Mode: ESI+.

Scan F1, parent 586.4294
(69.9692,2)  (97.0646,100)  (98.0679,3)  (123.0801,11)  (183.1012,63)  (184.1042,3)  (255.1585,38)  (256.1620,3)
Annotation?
Ranked ion formulas (unconfirmed): C32H60NO8+ (score 0.86, explains 84%). If C32H60NO8+: main product ions: 255.1585 C14H23O4+, 183.1012 C10H15O3+, 123.0801 C8H11O+, 97.0646 C6H9O+. Elutes at 518 s.

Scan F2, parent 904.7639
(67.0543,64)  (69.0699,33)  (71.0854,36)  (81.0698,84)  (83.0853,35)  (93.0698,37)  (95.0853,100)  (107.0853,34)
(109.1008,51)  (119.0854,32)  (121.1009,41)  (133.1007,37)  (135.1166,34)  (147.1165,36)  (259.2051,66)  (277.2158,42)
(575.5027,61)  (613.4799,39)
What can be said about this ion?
Low-mass fragments fit 147.1165 C11H15+, 135.1166 C10H15+, 133.1007 C10H13+, 121.1009 C9H13+, 119.0854 C9H11+, 109.1008 C8H13+, 107.0853 C8H11+, 95.0853 C7H11+, 93.0698 C7H9+, 83.0853 C6H11+, 81.0698 C6H9+, 71.0854 C5H11+, 69.0699 C5H9+, 67.0543 C5H7+. Elutes at 717 s.

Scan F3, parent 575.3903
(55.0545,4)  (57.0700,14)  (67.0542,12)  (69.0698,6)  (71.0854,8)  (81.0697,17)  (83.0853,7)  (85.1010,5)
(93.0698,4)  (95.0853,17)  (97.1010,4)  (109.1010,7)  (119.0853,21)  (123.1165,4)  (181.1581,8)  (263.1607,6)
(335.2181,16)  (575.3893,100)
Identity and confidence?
Low-mass fragments fit 123.1165 C9H15+, 119.0853 C9H11+, 109.1010 C8H13+, 97.1010 C7H13+, 95.0853 C7H11+, 93.0698 C7H9+, 85.1010 C6H13+, 83.0853 C6H11+, 81.0697 C6H9+, 71.0854 C5H11+, 69.0698 C5H9+, 67.0542 C5H7+, 57.0700 C4H9+, 55.0545 C4H7+. Ranked ion formulas (unconfirmed): C32H56NaO7+ (score 0.31, explains 100%). Elutes at 477 s.

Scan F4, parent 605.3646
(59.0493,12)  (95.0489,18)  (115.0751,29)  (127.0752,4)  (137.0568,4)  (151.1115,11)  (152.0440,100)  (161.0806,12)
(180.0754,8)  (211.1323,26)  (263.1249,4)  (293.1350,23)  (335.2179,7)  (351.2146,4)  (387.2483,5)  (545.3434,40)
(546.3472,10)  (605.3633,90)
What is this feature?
Precursor loses C2H4O2 to 545.3434. Low-mass fragments fit 161.0806 C7H13O4+, 151.1115 C10H15O+, 115.0751 C6H11O2+, 95.0489 C6H7O+, 59.0493 C3H7O+. Ranked ion formulas (unconfirmed): C32H54NaO9+ (score 0.26, explains 93%). Elutes at 432 s.

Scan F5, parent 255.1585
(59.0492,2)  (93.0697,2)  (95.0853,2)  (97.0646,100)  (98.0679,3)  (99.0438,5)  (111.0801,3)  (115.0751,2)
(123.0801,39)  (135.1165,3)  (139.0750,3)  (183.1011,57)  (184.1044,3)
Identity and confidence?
C14H23O4+; most likely C14H22O4 as [M+H]+. No structure assigned. Confidence 0.84. Elutes at 416 s.
Annotated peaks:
183.1011 = C10H15O3+
123.0801 = C8H11O+
99.0438 = C5H7O2+
97.0646 = C6H9O+

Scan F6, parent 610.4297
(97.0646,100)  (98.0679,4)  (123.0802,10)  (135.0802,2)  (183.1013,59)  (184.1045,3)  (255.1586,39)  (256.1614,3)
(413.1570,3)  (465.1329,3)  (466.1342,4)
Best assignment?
Ion formula probably C34H60NO8+. Confidence 0.76. Elutes at 481 s.
Annotated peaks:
255.1586 = C14H23O4+
183.1013 = C10H15O3+
123.0802 = C8H11O+
97.0646 = C6H9O+

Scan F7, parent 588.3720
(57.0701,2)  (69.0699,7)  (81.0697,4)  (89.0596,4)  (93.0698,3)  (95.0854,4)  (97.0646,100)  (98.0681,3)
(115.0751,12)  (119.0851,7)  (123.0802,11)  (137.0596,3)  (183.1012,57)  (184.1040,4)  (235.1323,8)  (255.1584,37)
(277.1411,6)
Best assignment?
Ranked ion formulas (unconfirmed): C30H54NO10+ (score 0.59, explains 87%). If C30H54NO10+: assigned ions: 255.1584 C14H23O4+, 235.1323 C14H19O3+, 183.1012 C10H15O3+, 123.0802 C8H11O+, 119.0851 C9H11+, 115.0751 C6H11O2+, 97.0646 C6H9O+, 95.0854 C7H11+, 89.0596 C4H9O2+, 69.0699 C5H9+. Elutes at 437 s.

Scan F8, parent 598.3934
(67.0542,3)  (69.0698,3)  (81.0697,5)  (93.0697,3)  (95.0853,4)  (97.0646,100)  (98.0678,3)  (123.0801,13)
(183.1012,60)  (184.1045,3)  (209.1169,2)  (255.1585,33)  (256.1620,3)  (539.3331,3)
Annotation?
Ion formula probably C32H56NO9+. Confidence 0.59. Elutes at 452 s.
Annotated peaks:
255.1585 = C14H23O4+
183.1012 = C10H15O3+
123.0801 = C8H11O+
97.0646 = C6H9O+
95.0853 = C7H11+
81.0697 = C6H9+

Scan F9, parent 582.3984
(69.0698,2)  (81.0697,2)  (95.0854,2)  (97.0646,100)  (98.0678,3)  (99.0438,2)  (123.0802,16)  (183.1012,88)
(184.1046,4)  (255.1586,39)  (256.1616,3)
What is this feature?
Ion formula probably C32H56NO8+. Confidence 0.67. Elutes at 480 s.
Ranked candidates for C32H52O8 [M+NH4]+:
CC(CO)CCC(O)C(C)C1C(OC2OCC(O)C(O)C2O)CC2C3CCC4=CC(=O)CCC4(C)C3CCC21C: 0.11
CC(CCC(O)C(C)(O)C1CCC2C3CCC4=CC(=O)CCC4(C)C3CCC21C)COC1OCC(O)C(O)C1O: 0.06
not listed: 0.83
Annotated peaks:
255.1586 = C14H23O4+
183.1012 = C10H15O3+
123.0802 = C8H11O+
97.0646 = C6H9O+

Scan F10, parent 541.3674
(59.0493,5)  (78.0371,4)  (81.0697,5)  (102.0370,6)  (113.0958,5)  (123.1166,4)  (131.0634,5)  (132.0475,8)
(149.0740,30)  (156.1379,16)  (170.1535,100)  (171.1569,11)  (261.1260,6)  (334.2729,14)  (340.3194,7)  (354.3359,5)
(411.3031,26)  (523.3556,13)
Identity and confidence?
C29H53N2O5S+; most likely C29H52N2O5S as [M+H]+. No structure assigned. Confidence 0.90. Elutes at 466 s.
Ranked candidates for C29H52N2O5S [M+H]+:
CCCCCC=CCC=CCCCCCCCC(=O)SCCNC(=O)CCNC(=O)C(O)C(C)(C)CO (in silico): 0.21
not listed: 0.79
Annotated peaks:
523.3556 = C29H51N2O4S+
411.3031 = C23H43N2O2S+
354.3359 = C22H44NO2+
340.3194 = C21H42NO2+
334.2729 = C21H36NO2+
170.1535 = C10H20NO+
156.1379 = C9H18NO+
149.0740 = C5H13N2OS+
132.0475 = C5H10NOS+
131.0634 = C5H11N2S+
123.1166 = C9H15+
113.0958 = C7H13O+
102.0370 = C4H8NS+
81.0697 = C6H9+
78.0371 = C2H8NS+
59.0493 = C3H7O+

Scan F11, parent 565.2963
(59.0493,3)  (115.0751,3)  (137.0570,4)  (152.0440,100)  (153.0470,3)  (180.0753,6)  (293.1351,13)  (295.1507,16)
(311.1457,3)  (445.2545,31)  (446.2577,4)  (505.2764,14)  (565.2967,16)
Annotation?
Precursor loses C2H4O2 to 505.2764. Ranked ion formulas (unconfirmed): C28H46NaO10+ (score 0.17, explains 87%). Elutes at 436 s.

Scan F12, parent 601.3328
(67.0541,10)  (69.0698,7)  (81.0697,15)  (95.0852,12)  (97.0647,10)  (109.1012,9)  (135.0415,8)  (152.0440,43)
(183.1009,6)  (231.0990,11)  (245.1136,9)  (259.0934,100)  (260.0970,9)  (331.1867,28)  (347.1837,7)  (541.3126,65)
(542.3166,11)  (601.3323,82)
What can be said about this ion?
Ion formula probably C32H50NaO9+. Confidence 0.83. Elutes at 447 s.
Annotated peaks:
601.3323 = C32H50NaO9+ precursor
541.3126 = C30H46NaO7+
347.1837 = C20H27O5+
331.1867 = C18H28NaO4+
259.0934 = C13H16NaO4+
245.1136 = C13H18NaO3+
231.0990 = C12H16NaO3+
183.1009 = C10H15O3+
135.0415 = C6H8NaO2+
109.1012 = C8H13+
97.0647 = C6H9O+
95.0852 = C7H11+
81.0697 = C6H9+
69.0698 = C5H9+
67.0541 = C5H7+

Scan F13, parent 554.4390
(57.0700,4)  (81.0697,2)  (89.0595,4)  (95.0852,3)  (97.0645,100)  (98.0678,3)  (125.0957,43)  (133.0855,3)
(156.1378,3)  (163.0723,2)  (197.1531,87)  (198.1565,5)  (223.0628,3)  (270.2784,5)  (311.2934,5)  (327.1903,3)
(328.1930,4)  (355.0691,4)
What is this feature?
Low-mass fragments fit 125.0957 C8H13O+, 97.0645 C6H9O+. Ranked ion formulas (unconfirmed): C32H60NO6+ (score 0.49, explains 77%). Elutes at 508 s.

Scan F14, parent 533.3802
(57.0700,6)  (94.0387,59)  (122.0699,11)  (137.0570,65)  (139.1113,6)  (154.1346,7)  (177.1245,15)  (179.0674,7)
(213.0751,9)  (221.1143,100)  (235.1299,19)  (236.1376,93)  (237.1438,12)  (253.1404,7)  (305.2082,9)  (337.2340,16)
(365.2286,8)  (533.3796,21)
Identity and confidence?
Low-mass fragments fit 139.1113 C9H15O+, 57.0700 C4H9+. Ranked ion formulas (unconfirmed): C30H54NaO6+ (score 0.13, explains 93%). Elutes at 527 s.

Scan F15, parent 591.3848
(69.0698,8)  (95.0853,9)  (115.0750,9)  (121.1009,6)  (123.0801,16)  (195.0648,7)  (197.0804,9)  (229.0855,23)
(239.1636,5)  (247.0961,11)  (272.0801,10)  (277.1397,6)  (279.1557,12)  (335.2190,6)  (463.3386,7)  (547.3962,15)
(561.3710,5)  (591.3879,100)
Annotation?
Precursor loses CO2 to 547.3962. Low-mass fragments fit 123.0801 C8H11O+, 121.1009 C9H13+, 115.0750 C6H11O2+, 95.0853 C7H11+, 69.0698 C5H9+. Ranked ion formulas (unconfirmed): C32H56NaO8+ (score 0.28, explains 96%). Elutes at 450 s.

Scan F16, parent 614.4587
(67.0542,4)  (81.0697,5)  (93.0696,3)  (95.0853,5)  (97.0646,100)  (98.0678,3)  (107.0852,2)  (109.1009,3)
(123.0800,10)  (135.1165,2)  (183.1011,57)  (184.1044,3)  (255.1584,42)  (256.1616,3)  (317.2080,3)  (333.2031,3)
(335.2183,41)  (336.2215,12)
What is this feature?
Low-mass fragments fit 123.0800 C8H11O+, 97.0646 C6H9O+, 95.0853 C7H11+. Ranked ion formulas (unconfirmed): C32H65NNaO8+ (score 0.15, explains 86%). Elutes at 518 s.

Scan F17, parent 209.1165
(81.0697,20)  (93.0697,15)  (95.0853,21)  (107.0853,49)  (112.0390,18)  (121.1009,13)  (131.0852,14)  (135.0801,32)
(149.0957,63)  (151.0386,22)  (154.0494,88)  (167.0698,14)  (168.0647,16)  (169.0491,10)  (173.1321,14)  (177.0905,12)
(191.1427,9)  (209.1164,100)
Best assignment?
The ion is C12H17O3+. Confidence 1.00. Elutes at 499 s.
Annotated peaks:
209.1164 = C12H17O3+ precursor
177.0905 = C11H13O2+
167.0698 = C9H11O3+
151.0386 = C8H7O3+
149.0957 = C10H13O+
135.0801 = C9H11O+
131.0852 = C10H11+
121.1009 = C9H13+
107.0853 = C8H11+
95.0853 = C7H11+
93.0697 = C7H9+
81.0697 = C6H9+

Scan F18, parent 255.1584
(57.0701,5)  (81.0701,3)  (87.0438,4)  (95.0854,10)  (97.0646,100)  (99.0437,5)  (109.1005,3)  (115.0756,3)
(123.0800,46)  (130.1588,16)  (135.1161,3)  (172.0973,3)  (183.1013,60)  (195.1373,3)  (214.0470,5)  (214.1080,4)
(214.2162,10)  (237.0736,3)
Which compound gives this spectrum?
C14H23O4+; most likely C14H22O4 as [M+H]+. No structure assigned. Confidence 0.81. Elutes at 699 s.
Annotated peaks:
183.1013 = C10H15O3+
123.0800 = C8H11O+
99.0437 = C5H7O2+
97.0646 = C6H9O+
95.0854 = C7H11+
57.0701 = C4H9+

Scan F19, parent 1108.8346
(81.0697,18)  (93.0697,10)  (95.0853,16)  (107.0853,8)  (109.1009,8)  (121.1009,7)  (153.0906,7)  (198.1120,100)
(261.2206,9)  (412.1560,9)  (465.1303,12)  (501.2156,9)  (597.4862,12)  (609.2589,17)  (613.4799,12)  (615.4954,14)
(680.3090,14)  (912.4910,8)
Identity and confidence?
Low-mass fragments fit 121.1009 C9H13+, 109.1009 C8H13+, 107.0853 C8H11+, 95.0853 C7H11+, 93.0697 C7H9+, 81.0697 C6H9+. Elutes at 588 s.

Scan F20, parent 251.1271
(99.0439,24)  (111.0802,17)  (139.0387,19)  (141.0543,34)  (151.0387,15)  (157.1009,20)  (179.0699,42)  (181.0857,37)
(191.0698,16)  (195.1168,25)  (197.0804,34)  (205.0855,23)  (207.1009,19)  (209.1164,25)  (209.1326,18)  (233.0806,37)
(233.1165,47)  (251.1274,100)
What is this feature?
C14H19O4+; most likely C14H18O4 as [M+H]+. No structure assigned. Confidence 0.84. Elutes at 535 s.
Annotated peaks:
251.1274 = C14H19O4+ precursor
233.1165 = C14H17O3+
209.1164 = C12H17O3+
207.1009 = C12H15O3+
205.0855 = C12H13O3+
197.0804 = C10H13O4+
191.0698 = C11H11O3+
181.0857 = C10H13O3+
179.0699 = C10H11O3+
157.1009 = C12H13+
151.0387 = C8H7O3+
141.0543 = C7H9O3+
139.0387 = C7H7O3+
111.0802 = C7H11O+
99.0439 = C5H7O2+

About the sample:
Source: Alternaria
MS platform: Q Exactive
Preparation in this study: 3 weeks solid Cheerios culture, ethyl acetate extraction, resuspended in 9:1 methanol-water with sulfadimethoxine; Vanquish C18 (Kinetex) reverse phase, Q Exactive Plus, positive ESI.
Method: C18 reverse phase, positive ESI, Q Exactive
Material: fungal culture extract
Time: 3 weeks
Extract: ethyl acetate
Title: Chemical and Genetic Fungal Diversity
